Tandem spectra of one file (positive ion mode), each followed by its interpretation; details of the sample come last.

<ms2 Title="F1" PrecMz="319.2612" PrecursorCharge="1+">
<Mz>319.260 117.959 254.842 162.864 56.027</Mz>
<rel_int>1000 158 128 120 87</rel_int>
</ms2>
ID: Composition C19H36NaO2+; not identified further. This ion alone may not settle the call. It comes off at 6.4 min.

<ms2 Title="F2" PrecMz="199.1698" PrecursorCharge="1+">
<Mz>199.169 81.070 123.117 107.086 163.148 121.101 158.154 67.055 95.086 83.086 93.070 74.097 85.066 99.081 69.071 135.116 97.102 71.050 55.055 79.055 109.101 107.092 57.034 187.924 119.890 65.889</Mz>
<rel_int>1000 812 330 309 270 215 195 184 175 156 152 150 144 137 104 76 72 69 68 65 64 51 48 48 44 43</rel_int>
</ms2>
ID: Likely formula C12H22O2 ([M+H]+, ion C12H23O2+). It comes off at 4.2 min.
Fragment ions: 55.055 C4H7+; 57.034 C3H5O+; 67.055 C5H7+; 69.071 C5H9+; 71.050 C4H7O+; 79.055 C6H7+; 81.070 C6H9+; 83.086 C6H11+; 85.066 C5H9O+; 93.070 C7H9+; 95.086 C7H11+; 97.102 C7H13+; 99.081 C6H11O+; 107.086 C8H11+ (C4H12O2 lost); 109.101 C8H13+ (C4H10O2 lost); 121.101 C9H13+ (C3H10O2 lost); 123.117 C9H15+ (C3H8O2 lost); 135.116 C10H15+ (C2H8O2 lost); 163.148 C12H19+ (2 H2O lost); 199.169 C12H23O2+ (precursor)

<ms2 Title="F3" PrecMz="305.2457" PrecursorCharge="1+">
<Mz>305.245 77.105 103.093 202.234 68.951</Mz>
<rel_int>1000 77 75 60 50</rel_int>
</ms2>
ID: Composition C18H34NaO2+; not identified further. This ion alone may not settle the call. It comes off at 6.1 min.

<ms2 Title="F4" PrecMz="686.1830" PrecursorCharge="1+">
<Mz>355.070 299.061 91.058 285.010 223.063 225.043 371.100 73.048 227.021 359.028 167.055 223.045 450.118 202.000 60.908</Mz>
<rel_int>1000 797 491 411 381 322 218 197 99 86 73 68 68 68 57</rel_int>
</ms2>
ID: Reads as siloxane background ion. It comes off at 7.8 min.

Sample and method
Organism or sample type: Homo sapiens
Mass spectrometer: Q Exactive
Sample: extract: methanol-water (1:1); clinical group: rheumatoid arthritis; time: visit T2; method: C18 reverse phase, ESI positive, Q Exactive; treatment: anti-inflammatory diet; material: blood plasma
Data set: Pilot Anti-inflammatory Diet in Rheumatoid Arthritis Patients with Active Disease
Keywords: rheumatoid arthritis, diet
